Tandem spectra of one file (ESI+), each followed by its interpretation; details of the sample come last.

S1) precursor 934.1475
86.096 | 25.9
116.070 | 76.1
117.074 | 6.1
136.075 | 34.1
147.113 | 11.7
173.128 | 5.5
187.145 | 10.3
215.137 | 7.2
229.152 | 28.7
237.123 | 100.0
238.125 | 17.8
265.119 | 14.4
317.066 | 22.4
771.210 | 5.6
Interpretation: Small ions: 116.070 C5H10NO2+, 86.096 C5H12N+. Often a marker: 86.096 (leucine or isoleucine immonium); isomers are possible. No confident formula. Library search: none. RT 296 s.

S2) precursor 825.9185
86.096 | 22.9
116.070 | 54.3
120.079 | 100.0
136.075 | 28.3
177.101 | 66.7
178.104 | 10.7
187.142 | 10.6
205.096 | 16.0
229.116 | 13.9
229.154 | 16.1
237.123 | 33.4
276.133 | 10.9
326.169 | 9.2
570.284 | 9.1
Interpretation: Small ions: 116.070 C5H10NO2+, 86.096 C5H12N+. Often a marker: 86.096 (leucine or isoleucine immonium); isomers are possible. No confident formula. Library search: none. RT 289 s.

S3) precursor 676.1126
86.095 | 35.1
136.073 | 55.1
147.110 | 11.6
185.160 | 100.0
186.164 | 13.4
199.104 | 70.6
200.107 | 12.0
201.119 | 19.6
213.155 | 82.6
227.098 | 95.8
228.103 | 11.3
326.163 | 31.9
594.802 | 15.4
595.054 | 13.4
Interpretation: Small ions: 86.095 C5H12N+. Often a marker: 86.095 (leucine or isoleucine immonium); isomers are possible. No confident formula. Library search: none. RT 236 s.

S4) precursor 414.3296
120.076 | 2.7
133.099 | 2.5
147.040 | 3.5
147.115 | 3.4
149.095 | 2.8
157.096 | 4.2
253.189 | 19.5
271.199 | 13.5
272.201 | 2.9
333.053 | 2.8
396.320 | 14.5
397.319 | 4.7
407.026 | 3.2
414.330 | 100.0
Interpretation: Precursor loses H2O to 396.320. Tentative formulas, best first: C22H44N3O4+ 0.36. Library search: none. RT 237 s.

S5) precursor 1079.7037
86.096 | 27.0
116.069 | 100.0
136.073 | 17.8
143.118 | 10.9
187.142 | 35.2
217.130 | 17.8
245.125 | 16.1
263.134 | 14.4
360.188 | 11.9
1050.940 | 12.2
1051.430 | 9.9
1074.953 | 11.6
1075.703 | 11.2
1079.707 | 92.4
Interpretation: Small ions: 143.118 C7H15N2O+, 86.096 C5H12N+. Often a marker: 86.096 (leucine or isoleucine immonium); isomers are possible. No confident formula. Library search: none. RT 264 s.

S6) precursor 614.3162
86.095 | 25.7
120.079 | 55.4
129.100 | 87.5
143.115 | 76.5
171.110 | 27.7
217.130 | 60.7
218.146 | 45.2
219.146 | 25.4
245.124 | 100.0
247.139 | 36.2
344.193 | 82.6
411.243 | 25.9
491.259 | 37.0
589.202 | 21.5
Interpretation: Small ions: 86.095 C5H12N+. Often a marker: 86.095 (leucine or isoleucine immonium); isomers are possible. No confident formula. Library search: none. RT 254 s.

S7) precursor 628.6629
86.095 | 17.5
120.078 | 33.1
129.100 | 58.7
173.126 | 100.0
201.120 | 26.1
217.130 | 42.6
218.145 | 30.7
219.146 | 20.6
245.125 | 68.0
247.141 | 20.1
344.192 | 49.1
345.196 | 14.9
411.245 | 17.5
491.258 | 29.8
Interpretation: Small ions: 86.095 C5H12N+. Often a marker: 86.095 (leucine or isoleucine immonium); isomers are possible. No confident formula. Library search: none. RT 252 s.

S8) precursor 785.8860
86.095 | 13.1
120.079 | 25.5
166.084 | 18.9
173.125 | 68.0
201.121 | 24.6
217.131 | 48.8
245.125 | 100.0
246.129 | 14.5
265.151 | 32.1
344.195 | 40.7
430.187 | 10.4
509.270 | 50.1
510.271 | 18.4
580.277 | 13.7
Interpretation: Small ions: 86.095 C5H12N+. No confident formula. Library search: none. RT 262 s.

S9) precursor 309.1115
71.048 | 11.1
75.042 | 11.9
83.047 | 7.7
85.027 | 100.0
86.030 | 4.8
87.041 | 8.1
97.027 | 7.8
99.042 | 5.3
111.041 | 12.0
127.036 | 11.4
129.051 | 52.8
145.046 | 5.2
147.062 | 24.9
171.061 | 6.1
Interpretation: Ion formula probably C19H17O4+. May be an in-source fragment. Much of the strong signal is not assigned to this ion. RT 242 s.

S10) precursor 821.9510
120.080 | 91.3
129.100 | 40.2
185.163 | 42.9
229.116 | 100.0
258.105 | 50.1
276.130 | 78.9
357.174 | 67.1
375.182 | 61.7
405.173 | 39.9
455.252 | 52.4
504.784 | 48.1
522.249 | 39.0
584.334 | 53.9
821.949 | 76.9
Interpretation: No confident formula. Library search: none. RT 268 s.

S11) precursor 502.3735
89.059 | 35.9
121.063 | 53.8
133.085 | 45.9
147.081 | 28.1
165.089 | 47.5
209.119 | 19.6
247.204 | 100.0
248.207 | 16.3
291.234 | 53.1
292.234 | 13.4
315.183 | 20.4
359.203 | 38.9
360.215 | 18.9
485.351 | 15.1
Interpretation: [M+NH4]+ of C27H48O7; a weak lead is CCCCCCCCCc1ccc(OCCOCCOCCOCCOCCOCCO)cc1 or something close to it. Estimated probability 0.51. RT 430 s.
Structure candidates for C27H48O7 [M+NH4]+, most likely first: CCCCCCCCCc1ccc(OCCOCCOCCOCCOCCOCCO)cc1: 37%; CCCCCCC(C)(C)c1ccc(OCCOCCOCCOCCOCCOCCO)cc1: 29%; CCC(C)CCC(CC)c1ccc(OCCOCCOCCOCCOCCOCCO)cc1: 4%; other: 30%
Peak formulas, by exact mass: 121.063 = C8H9O+; 165.089 = C10H13O2+; 209.119 = C15H15N+•; 247.204 = C17H27O+; 359.203 = C18H31O7+

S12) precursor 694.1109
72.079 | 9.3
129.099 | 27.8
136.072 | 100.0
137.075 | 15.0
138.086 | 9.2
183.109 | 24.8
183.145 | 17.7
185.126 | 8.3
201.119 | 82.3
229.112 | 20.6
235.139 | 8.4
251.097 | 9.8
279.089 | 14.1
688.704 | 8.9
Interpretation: Small ions: 72.079 C4H10N+. No confident formula. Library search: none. RT 238 s.

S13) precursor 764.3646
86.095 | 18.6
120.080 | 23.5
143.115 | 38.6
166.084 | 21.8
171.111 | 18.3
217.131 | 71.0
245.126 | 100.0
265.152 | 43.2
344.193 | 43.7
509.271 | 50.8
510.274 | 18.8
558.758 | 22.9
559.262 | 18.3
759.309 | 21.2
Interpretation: Small ions: 86.095 C5H12N+. Often a marker: 86.095 (leucine or isoleucine immonium); isomers are possible. No confident formula. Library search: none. RT 263 s.

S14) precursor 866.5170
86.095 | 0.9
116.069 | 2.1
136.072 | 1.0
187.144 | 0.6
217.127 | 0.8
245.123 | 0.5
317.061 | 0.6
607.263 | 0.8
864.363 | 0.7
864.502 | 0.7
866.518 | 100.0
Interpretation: Ion formula probably C46H76NO14+. This scan alone may not settle the call. RT 259 s.

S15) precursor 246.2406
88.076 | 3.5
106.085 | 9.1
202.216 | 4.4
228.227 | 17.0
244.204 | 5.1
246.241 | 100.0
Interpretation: The ion is C14H32NO2+. This scan alone may not settle the call. RT 272 s.

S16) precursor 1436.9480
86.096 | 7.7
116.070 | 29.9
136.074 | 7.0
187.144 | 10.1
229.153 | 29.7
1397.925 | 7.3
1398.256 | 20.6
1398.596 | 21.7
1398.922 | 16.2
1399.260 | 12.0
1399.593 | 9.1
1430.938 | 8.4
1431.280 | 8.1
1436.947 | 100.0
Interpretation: Small ions: 116.070 C5H10NO2+, 86.096 C5H12N+. Often a marker: 86.096 (leucine or isoleucine immonium); isomers are possible. No confident formula. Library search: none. RT 289 s.

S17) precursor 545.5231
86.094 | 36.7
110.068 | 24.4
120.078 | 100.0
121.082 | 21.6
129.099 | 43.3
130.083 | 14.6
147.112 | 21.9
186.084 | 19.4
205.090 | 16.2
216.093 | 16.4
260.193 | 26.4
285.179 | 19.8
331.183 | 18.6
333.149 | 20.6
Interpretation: No confident formula. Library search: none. RT 238 s.

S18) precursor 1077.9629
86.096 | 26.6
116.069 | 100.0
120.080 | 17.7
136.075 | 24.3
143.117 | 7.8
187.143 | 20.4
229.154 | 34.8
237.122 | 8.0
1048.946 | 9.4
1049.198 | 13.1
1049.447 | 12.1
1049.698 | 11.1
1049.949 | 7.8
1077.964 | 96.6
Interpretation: Small ions: 116.069 C5H10NO2+, 86.096 C5H12N+. Often a marker: 86.096 (leucine or isoleucine immonium); isomers are possible. No confident formula. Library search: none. RT 290 s.

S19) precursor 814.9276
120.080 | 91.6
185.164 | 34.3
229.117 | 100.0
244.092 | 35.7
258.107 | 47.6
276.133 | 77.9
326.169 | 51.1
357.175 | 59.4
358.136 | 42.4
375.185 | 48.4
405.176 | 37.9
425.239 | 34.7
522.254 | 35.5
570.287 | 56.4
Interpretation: No confident formula. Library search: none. RT 286 s.

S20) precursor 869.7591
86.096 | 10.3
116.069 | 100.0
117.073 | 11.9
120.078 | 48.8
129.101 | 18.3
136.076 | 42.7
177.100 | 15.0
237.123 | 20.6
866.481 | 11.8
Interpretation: Small ions: 116.069 C5H10NO2+, 86.096 C5H12N+. No confident formula. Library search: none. RT 291 s.

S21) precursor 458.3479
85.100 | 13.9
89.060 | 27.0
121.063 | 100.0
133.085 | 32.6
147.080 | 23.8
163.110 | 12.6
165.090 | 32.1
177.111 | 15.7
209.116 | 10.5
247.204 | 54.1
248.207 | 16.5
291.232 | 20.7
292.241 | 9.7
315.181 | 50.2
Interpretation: Likely formula C25H44O6 ([M+NH4]+, ion C25H48NO6+). This scan alone may not settle the call. Estimated probability 0.83. RT 430 s.
Structure candidates for C25H44O6 [M+NH4]+, most likely first: CCCCCCC(C)(C)c1ccc(OCCOCCOCCOCCOCCO)cc1: 23%; CCCCCCCCCc1ccc(OCCOCCOCCOCCOCCO)cc1: 11%; other: 66%
Peak formulas, by exact mass: 85.100 = C6H13+; 121.063 = C8H9O+; 147.080 = C10H11O+; 163.110 = C11H15O+; 165.090 = C10H13O2+; 209.116 = C12H17O3+; 247.204 = C17H27O+

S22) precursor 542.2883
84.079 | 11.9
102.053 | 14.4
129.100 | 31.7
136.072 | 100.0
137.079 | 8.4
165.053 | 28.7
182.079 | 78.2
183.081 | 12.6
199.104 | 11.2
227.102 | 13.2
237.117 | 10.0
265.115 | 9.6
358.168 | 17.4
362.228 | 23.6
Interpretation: Small ions: 84.079 C5H10N+. No confident formula. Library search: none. RT 247 s.

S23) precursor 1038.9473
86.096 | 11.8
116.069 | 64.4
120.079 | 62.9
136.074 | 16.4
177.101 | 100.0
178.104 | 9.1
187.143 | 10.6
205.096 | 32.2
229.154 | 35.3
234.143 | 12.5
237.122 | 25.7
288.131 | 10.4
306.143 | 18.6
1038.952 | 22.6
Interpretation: Small ions: 116.069 C5H10NO2+, 86.096 C5H12N+. No confident formula. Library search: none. RT 287 s.

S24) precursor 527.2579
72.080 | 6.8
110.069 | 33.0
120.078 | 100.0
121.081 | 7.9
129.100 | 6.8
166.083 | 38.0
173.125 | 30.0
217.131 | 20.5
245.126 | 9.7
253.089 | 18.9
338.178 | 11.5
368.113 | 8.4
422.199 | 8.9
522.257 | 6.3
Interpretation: Small ions: 72.080 C4H10N+. No confident formula. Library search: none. RT 250 s.

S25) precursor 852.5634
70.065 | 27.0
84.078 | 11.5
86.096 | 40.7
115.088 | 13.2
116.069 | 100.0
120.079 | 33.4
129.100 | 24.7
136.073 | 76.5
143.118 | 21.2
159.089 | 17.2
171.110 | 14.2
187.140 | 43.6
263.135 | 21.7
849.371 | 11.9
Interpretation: Small ions: 143.118 C7H15N2O+, 116.069 C5H10NO2+, 86.096 C5H12N+, 70.065 C4H8N+. Often a marker: 86.096 (leucine or isoleucine immonium), 70.065 (proline immonium); isomers are possible. No confident formula. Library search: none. RT 275 s.

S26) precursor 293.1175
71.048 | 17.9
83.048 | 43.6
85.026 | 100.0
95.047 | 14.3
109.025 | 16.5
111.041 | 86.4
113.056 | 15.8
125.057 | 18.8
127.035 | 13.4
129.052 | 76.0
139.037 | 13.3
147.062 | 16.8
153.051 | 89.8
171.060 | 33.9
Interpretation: No confident formula. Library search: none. RT 244 s.

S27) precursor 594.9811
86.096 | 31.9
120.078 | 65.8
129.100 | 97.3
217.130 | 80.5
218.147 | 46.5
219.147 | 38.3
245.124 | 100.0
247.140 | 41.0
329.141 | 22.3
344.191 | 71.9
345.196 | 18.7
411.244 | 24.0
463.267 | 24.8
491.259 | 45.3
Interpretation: Small ions: 86.096 C5H12N+. Often a marker: 86.096 (leucine or isoleucine immonium); isomers are possible. No confident formula. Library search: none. RT 251 s.

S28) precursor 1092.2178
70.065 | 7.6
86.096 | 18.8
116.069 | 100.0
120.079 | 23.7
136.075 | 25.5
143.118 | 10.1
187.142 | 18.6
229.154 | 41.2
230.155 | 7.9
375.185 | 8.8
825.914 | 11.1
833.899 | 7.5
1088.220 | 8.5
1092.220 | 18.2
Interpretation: Small ions: 116.069 C5H10NO2+, 86.096 C5H12N+, 70.065 C4H8N+. Often a marker: 86.096 (leucine or isoleucine immonium); isomers are possible. No confident formula. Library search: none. RT 287 s.

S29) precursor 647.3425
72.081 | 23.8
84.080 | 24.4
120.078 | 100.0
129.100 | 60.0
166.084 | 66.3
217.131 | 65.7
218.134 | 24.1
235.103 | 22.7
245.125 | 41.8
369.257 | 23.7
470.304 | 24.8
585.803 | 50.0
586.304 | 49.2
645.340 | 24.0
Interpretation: Small ions: 84.080 C5H10N+, 72.081 C4H10N+. Often a marker: 84.080 (lysine or pipecolate immonium); isomers are possible. No confident formula. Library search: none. RT 257 s.

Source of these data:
Organism or sample type: Solanum tuberosum
Acquired on: maXis
Preparation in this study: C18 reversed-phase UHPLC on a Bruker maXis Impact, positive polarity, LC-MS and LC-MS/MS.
Run details: method: C18 RP-UHPLC, positive mode, maXis Impact
Project: Food potato 2018
